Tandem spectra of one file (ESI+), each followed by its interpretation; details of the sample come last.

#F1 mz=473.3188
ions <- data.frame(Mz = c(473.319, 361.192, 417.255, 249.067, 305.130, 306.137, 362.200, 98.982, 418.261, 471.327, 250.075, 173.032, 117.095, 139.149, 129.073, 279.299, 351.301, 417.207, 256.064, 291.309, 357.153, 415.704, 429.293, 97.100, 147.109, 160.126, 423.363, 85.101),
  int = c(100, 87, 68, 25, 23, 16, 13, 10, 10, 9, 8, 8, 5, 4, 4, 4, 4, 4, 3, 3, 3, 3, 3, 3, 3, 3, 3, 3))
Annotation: Likely formula C29H45O3P ([M+H]+, ion C29H46O3P+). Class: Benzene and substituted derivatives. Estimated probability 0.90. Elutes at 8.4 min.
Peak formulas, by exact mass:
  473.319 C29H46O3P+ (precursor)
  417.255 C25H38O3P+
  362.200 C21H31O3P+•
  361.192 C21H30O3P+
  306.137 C17H23O3P+•
  305.130 C17H22O3P+
  249.067 C13H14O3P+
Structure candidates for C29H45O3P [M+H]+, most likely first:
  CC(C)(C)c1ccc(OP(C)(=O)Oc2ccc(C(C)(C)C)cc2C(C)(C)C)c(C(C)(C)C)c1 (0.25)
  bis(2,4-ditert-butylphenyl) methyl phosphite, COP(Oc1ccc(C(C)(C)C)cc1C(C)(C)C)Oc1ccc(C(C)(C)C)cc1C(C)(C)C (0.14)
  Cc1cc(C(C)(C)C)c(OP(O)Oc2ccc(C(C)(C)C)cc2C(C)(C)C)c(C(C)(C)C)c1 (0.11)
  none of these (0.50)

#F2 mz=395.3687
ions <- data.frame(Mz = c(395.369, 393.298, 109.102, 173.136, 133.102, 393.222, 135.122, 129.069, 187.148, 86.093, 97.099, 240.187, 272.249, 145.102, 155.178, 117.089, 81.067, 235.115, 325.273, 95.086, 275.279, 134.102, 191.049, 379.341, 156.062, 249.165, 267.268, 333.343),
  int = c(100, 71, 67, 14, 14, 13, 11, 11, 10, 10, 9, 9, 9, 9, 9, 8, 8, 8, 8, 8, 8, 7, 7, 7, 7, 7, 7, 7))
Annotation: The ion is C29H47+. A better scan would help confirm this. Elutes at 8.4 min.

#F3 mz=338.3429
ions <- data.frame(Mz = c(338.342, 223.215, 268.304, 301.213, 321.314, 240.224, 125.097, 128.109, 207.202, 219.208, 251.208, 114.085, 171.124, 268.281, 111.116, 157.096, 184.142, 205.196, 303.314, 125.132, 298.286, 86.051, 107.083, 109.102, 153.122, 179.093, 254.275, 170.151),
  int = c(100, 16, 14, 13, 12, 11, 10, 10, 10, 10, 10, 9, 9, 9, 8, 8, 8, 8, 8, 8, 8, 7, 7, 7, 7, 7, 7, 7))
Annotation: Tentative composition C22H44NO+. A better scan would help confirm this. Elutes at 8.3 min.

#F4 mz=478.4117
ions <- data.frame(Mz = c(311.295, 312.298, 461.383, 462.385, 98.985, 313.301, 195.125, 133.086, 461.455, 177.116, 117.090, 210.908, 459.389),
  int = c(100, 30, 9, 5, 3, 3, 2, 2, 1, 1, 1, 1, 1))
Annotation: The ion is C26H56NO6+. Much of the strong signal is not assigned to this ion. Elutes at 8.1 min.

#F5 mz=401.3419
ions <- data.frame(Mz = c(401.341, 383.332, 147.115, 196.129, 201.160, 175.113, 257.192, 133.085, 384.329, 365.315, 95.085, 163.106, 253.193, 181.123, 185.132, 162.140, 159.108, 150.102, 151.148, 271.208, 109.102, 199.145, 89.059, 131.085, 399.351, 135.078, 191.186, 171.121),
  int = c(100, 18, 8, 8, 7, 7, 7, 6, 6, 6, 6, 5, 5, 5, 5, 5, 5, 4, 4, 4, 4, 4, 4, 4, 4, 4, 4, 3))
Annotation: The ion is C27H45O2+. Elutes at 8.1 min.

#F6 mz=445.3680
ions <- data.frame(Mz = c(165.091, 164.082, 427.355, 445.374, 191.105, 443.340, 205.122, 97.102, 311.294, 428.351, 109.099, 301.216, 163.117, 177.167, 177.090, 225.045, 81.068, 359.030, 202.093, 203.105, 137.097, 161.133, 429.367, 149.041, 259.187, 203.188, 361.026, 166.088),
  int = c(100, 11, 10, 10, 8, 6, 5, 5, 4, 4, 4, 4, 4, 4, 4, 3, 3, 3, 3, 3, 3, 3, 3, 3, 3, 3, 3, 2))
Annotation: Likely formula C29H48O3 ([M+H]+, ion C29H49O3+). A better scan would help confirm this. Estimated probability 0.74. Elutes at 8.1 min.
Peak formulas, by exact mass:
  427.355 C29H47O2+
  311.294 C20H39O2+
  205.122 C13H17O2+
  165.091 C10H13O2+
  97.102 C7H13+

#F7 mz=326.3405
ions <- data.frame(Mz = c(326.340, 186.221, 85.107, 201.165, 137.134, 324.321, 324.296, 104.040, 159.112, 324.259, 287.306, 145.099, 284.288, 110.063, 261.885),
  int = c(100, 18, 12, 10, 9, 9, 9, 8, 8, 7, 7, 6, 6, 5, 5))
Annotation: Tentative composition C21H44NO+. A better scan would help confirm this. Elutes at 8.3 min.

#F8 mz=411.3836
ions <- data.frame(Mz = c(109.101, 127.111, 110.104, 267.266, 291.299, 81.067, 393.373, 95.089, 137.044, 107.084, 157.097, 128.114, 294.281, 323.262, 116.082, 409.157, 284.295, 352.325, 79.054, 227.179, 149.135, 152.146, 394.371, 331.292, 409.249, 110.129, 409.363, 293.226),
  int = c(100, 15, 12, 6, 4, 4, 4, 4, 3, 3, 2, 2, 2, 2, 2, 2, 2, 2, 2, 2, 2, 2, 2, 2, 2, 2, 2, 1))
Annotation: Likely formula C26H50O3 ([M+H]+, ion C26H51O3+). A better scan would help confirm this. Estimated probability 0.72. Elutes at 8.4 min.
Peak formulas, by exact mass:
  393.373 C26H49O2+
  127.111 C8H15O+
  109.101 C8H13+

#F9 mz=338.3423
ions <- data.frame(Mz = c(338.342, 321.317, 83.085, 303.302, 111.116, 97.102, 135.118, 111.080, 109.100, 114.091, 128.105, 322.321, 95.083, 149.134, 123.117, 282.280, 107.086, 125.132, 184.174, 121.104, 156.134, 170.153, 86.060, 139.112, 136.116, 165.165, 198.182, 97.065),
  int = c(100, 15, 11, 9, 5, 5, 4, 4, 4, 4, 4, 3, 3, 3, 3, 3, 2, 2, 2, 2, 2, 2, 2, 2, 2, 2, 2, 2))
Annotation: The ion is C22H44NO+. Elutes at 8.3 min.

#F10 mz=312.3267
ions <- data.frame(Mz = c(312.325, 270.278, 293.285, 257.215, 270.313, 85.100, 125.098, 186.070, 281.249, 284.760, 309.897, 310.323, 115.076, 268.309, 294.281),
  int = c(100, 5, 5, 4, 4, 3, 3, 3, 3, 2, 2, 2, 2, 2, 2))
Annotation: The ion is C20H42NO+. A better scan would help confirm this. Elutes at 8.2 min.

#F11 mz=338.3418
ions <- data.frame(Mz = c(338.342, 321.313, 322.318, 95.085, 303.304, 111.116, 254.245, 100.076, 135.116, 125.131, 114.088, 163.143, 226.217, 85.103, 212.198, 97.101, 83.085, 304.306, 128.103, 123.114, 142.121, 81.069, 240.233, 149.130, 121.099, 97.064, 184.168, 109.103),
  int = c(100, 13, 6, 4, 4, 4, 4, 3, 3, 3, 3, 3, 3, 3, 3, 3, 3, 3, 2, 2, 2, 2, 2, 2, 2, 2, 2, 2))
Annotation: The ion is C22H44NO+. Elutes at 8.3 min.

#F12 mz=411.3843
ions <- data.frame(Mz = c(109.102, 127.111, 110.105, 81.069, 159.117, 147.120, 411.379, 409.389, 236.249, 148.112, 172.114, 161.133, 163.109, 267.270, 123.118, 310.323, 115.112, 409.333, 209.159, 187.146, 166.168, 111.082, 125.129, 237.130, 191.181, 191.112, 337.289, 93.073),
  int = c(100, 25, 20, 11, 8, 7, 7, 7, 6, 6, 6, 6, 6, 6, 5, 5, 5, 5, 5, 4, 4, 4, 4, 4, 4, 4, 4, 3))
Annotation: The ion is C26H51O3+. A better scan would help confirm this. Elutes at 8.4 min.

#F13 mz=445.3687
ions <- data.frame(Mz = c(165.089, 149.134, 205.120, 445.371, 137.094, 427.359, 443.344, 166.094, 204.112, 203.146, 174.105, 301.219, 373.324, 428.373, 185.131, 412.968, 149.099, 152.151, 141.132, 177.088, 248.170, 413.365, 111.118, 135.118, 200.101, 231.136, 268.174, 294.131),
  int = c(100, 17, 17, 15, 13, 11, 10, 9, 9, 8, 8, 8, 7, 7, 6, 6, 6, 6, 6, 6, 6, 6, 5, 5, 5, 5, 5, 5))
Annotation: Tentative composition C29H49O3+. Much of the strong signal is not assigned to this ion. Elutes at 8.2 min.

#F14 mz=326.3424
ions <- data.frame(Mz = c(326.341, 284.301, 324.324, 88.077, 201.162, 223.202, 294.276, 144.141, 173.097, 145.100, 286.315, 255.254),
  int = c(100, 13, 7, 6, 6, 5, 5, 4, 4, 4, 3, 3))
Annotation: Tentative composition C21H44NO+. A better scan would help confirm this. Elutes at 8.3 min.

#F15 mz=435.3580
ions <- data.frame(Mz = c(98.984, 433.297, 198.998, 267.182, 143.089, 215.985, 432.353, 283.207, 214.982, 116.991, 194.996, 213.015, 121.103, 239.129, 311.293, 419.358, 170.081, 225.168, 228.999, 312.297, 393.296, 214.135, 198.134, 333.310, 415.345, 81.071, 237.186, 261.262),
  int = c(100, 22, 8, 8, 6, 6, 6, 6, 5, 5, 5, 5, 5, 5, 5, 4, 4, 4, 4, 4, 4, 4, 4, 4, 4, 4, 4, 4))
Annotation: [M+H]+ of C24H51O4P; best candidate, uncertain: Tris(2-ethylhexyl)phosphate, CCCCC(CC)COP(=O)(OCC(CC)CCCC)OCC(CC)CCCC. Class: Organic phosphoric acids and derivatives. A better scan would help confirm this. Estimated probability 0.53. Elutes at 8.3 min.
Peak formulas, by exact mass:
  98.984 H4O4P+
Structure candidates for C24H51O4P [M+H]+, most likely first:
  Tris(2-ethylhexyl)phosphate, CCCCC(CC)COP(=O)(OCC(CC)CCCC)OCC(CC)CCCC (0.53)
  didodecyl hydrogen phosphate, CCCCCCCCCCCCOP(=O)(O)OCCCCCCCCCCCC (0.05)
  none of these (0.42)

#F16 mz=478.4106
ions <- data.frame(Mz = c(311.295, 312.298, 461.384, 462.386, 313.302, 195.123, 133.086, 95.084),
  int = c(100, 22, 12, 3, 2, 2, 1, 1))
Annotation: The ion is C26H56NO6+. Much of the strong signal is not assigned to this ion. Elutes at 8.2 min.

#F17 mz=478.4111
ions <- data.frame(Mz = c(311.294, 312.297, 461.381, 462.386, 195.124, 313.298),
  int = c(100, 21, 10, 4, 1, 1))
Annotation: The ion is C26H56NO6+. Much of the strong signal is not assigned to this ion. Elutes at 8.1 min.

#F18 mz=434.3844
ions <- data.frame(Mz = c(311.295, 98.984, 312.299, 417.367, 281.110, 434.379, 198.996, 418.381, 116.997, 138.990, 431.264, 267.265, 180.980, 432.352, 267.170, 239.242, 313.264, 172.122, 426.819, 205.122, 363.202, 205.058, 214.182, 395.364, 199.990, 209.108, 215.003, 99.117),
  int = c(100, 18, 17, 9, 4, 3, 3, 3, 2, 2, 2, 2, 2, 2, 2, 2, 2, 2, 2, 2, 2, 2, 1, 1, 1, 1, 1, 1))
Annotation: The ion is C24H52NO5+. Much of the strong signal is not assigned to this ion. Elutes at 8.2 min.

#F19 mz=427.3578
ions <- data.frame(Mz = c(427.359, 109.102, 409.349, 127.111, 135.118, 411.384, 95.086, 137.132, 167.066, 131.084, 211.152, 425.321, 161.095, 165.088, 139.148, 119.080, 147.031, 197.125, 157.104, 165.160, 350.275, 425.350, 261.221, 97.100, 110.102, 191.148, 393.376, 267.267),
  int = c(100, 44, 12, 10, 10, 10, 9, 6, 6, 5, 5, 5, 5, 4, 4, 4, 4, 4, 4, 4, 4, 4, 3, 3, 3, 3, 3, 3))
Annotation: Likely formula C29H46O2 ([M+H]+, ion C29H47O2+). Estimated probability 0.79. Elutes at 8.4 min.
Peak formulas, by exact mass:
  427.359 C29H47O2+ (precursor)
  261.221 C18H29O+
  161.095 C11H13O+
  139.148 C10H19+
  137.132 C10H17+
  127.111 C8H15O+
  109.102 C8H13+
  95.086 C7H11+
Structure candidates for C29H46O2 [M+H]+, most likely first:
  Cholesta-3,5-dien-3-ol acetate, CC(=O)OC1=CC2=CCC3C(CCC4(C)C(C(C)CCCC(C)C)CCC34)C2(C)CC1 (0.21)
  CC(=CCCC(C)C1CCC2C3CC=C4C(C)(C)C(=O)CCC4(C)C3CCC12C)CO (0.10)
  CC(C)CCCC(C)C1CCC2C3CC=C4CC5OC(=O)CC5CC4(C)C3CCC12C (0.04)
  none of these (0.65)

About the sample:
Organism: Homo sapiens
MS platform: maXis
Study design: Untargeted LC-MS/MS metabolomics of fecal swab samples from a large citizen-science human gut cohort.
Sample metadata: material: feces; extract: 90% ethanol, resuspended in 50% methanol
Title: AmericanGut3K dataset
